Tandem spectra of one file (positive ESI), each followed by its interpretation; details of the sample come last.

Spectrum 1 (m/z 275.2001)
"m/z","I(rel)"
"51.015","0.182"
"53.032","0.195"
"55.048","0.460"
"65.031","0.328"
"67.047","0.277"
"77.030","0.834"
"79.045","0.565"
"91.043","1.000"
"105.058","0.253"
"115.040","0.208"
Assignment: Ion formula C18H27O2+; adduct and structure open. A better scan would help confirm this. Some main peaks are unassigned, so the spectrum may be mixed. Retention time: 116 s.

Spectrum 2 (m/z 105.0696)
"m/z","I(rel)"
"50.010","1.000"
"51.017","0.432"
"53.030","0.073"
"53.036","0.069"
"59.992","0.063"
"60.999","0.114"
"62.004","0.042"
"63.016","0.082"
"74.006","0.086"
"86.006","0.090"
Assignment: Ion formula C8H9+; adduct and structure open. Some main peaks are unassigned, so the spectrum may be mixed. Retention time: 120 s.

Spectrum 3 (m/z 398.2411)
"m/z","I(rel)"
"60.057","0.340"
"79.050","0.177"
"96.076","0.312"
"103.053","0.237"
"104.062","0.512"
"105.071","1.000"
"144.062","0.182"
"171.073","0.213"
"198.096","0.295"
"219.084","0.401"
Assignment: Best ion formula, uncertain: C21H33N3NaO3+. This ion alone may not settle the call. Retention time: 132 s.
Fragment ions: m/z 171.073 C5H12N2NaO3+ | m/z 144.062 C4H11NNaO3+ | m/z 105.071 C8H9+ | m/z 103.053 C8H7+

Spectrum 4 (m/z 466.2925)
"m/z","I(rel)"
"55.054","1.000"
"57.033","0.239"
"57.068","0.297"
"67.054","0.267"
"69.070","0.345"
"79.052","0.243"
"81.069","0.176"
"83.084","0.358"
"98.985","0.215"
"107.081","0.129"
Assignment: Best ion formula, uncertain: C22H45NO7P+. Likely class: Glycerophospholipids. Retention time: 134 s.
Fragment ions: m/z 98.985 H4O4P+ | m/z 83.084 C6H11+ | m/z 81.069 C6H9+ | m/z 79.052 C6H7+ | m/z 69.070 C5H9+ | m/z 67.054 C5H7+ | m/z 57.068 C4H9+ | m/z 57.033 C3H5O+ | m/z 55.054 C4H7+

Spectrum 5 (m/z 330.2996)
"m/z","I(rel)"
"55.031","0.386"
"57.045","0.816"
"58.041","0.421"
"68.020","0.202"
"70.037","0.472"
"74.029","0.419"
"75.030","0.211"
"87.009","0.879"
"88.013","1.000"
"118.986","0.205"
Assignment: Ion formula C19H40NO3+; adduct and structure open. A better scan would help confirm this. Some main peaks are unassigned, so the spectrum may be mixed. Retention time: 137 s.

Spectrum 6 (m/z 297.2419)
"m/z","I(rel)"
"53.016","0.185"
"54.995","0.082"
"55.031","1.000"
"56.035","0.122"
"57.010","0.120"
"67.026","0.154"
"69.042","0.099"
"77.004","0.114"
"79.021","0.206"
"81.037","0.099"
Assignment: Ion formula C18H33O3+; adduct and structure open. A better scan would help confirm this. Some main peaks are unassigned, so the spectrum may be mixed. Retention time: 137 s.

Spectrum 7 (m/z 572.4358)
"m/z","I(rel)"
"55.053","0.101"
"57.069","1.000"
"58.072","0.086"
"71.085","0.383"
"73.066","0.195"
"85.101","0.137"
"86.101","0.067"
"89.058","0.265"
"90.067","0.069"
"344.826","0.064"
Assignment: Tentatively CCCCCCCCCCOCCOCCOCCOCCOCCOCCOCCOCCOCCO or a related isomer (C28H58O10, [M+NH4]+). Likely class: Organooxygen compounds. Retention time: 143 s.
Fragment ions: m/z 89.058 C4H9O2+ | m/z 85.101 C6H13+ | m/z 73.066 C4H9O+ | m/z 71.085 C5H11+ | m/z 57.069 C4H9+ | m/z 55.053 C4H7+
Chance of each structure for C28H58O10 [M+NH4]+: CCCCCCCCCCOCCOCCOCCOCCOCCOCCOCCOCCOCCO 0.57 | none of these 0.43

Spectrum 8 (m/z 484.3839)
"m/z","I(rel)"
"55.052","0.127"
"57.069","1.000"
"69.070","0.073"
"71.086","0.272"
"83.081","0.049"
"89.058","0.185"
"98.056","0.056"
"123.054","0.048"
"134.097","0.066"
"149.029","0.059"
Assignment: C24H54NO8+; most likely C24H50O8 as [M+NH4]+. No structure assigned. Likely class: Organooxygen compounds. Retention time: 143 s.
Fragment ions: m/z 89.058 C4H9O2+ | m/z 71.086 C5H11+ | m/z 69.070 C5H9+ | m/z 57.069 C4H9+
Chance of each structure for C24H50O8 [M+NH4]+: CCCCCCCCCCOCCOCCOCCOCCOCCOCCOCCO 0.50 | CC(C)CCCCCCCOCCOCCOCCOCCOCCOCCOCCO 0.05 | CCCCCCCCOCCOCCOCCOCCOCCOCCOCCOCC 0.04 | none of these 0.41

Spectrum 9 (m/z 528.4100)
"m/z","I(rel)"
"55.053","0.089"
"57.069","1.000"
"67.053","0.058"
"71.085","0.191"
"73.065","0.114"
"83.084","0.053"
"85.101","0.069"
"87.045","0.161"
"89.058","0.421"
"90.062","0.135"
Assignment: Tentatively CCCCCCCCCCOCCOCCOCCOCCOCCOCCOCCOCCO or a related isomer (C26H54O9, [M+NH4]+). Likely class: Organooxygen compounds. Retention time: 143 s.
Fragment ions: m/z 89.058 C4H9O2+ | m/z 87.045 C4H7O2+ | m/z 85.101 C6H13+ | m/z 83.084 C6H11+ | m/z 73.065 C4H9O+ | m/z 71.085 C5H11+ | m/z 67.053 C5H7+ | m/z 57.069 C4H9+ | m/z 55.053 C4H7+
Chance of each structure for C26H54O9 [M+NH4]+: CCCCCCCCCCOCCOCCOCCOCCOCCOCCOCCOCCO 0.61 | none of these 0.39

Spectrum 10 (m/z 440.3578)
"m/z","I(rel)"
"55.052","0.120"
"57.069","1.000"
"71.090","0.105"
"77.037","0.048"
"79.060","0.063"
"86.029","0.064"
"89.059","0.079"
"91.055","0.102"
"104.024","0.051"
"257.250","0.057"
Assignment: Tentatively CCCCCCCCCCOCCOCCOCCOCCOCCOCCO or a related isomer (C22H46O7, [M+NH4]+). A better scan would help confirm this. Retention time: 144 s.
Fragment ions: m/z 91.055 C7H7+ | m/z 89.059 C4H9O2+ | m/z 77.037 C6H5+ | m/z 57.069 C4H9+ | m/z 55.052 C4H7+
Chance of each structure for C22H46O7 [M+NH4]+: CCCCCCCCCCOCCOCCOCCOCCOCCOCCO 0.64 | none of these 0.36

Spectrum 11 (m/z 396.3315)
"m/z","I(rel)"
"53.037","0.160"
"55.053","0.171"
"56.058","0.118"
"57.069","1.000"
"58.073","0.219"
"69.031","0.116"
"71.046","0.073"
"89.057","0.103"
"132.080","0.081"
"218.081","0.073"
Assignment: C20H46NO6+; most likely C20H42O6 as [M+NH4]+. No structure assigned. A better scan would help confirm this. Retention time: 145 s.
Fragment ions: m/z 57.069 C4H9+ | m/z 55.053 C4H7+ | m/z 53.037 C4H5+
Chance of each structure for C20H42O6 [M+NH4]+: 2-[2-[2-[2-(2-decoxyethoxy)ethoxy]ethoxy]ethoxy]ethanol, CCCCCCCCCCOCCOCCOCCOCCOCCO 0.27 | 2-[2-[12-[2-(2-hydroxyethoxy)ethoxy]dodecoxy]ethoxy]ethanol, OCCOCCOCCCCCCCCCCCCOCCOCCO 0.06 | none of these 0.67

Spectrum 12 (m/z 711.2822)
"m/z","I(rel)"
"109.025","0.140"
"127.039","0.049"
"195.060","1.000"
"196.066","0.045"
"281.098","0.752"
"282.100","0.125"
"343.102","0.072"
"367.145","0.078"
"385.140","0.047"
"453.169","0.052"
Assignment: Best ion formula, uncertain: C32H48NaO16+. Retention time: 147 s.
Fragment ions: m/z 453.169 C20H30NaO10+ | m/z 195.060 C8H12NaO4+ | m/z 127.039 C6H7O3+ | m/z 109.025 C4H6NaO2+
Chance of each structure for C16H24O8 [2M+Na]+: CC1CC(=O)OC(C)CC(=O)OC(C)CC(=O)OC(C)CC(=O)O1 0.30 | none of these 0.70

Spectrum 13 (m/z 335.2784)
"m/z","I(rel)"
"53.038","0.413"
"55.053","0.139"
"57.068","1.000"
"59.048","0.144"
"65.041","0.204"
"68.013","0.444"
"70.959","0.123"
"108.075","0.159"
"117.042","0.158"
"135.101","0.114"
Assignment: Ion formula C18H39O5+; adduct and structure open. A better scan would help confirm this. Some main peaks are unassigned, so the spectrum may be mixed. Retention time: 147 s.

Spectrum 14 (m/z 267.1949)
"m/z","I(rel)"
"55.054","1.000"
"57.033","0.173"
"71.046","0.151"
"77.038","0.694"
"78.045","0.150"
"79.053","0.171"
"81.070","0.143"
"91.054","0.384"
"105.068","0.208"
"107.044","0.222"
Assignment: C16H27O3+; most likely C16H26O3 as [M+H]+. No structure assigned. A better scan would help confirm this. Retention time: 150 s.
Fragment ions: m/z 91.054 C7H7+ | m/z 81.070 C6H9+ | m/z 79.053 C6H7+ | m/z 77.038 C6H5+ | m/z 57.033 C3H5O+ | m/z 55.054 C4H7+

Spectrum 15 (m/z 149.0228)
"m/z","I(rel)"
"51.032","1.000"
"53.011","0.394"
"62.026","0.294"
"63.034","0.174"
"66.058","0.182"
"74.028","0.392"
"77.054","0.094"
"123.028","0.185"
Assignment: Best ion formula, uncertain: C8H5O3+. A better scan would help confirm this. Some main peaks are unassigned, so the spectrum may be mixed. Retention time: 154 s.

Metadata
Species: Antarctic bacteria
Instrument: Agilent QTOF
Study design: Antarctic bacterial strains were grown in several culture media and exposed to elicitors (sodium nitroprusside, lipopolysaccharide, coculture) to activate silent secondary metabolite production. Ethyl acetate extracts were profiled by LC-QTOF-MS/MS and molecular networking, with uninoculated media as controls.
Medium: IMA
Study: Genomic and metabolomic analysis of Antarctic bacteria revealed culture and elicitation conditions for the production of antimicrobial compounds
Tags: Metabolome, Antarctic, Bacteria
